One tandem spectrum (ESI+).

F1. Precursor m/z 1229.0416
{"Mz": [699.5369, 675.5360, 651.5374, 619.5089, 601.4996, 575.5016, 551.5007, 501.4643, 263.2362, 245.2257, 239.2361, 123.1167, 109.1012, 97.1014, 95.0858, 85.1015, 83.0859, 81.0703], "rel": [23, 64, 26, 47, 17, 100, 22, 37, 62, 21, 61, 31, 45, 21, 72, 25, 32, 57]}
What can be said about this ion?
Low-mass fragments fit 123.1167 C9H15+, 109.1012 C8H13+, 97.1014 C7H13+, 95.0858 C7H11+, 85.1015 C6H13+, 83.0859 C6H11+, 81.0703 C6H9+. RT = 663 s Collision energy 25.

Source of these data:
Organism: Mus musculus
MS platform: Thermo Q Exactive Plus Orbitrap
Genotype: wild type
Treatment: 24 h fasting, no NAC
Material: liver
Method: positive mode, reversed phase C18
Sample: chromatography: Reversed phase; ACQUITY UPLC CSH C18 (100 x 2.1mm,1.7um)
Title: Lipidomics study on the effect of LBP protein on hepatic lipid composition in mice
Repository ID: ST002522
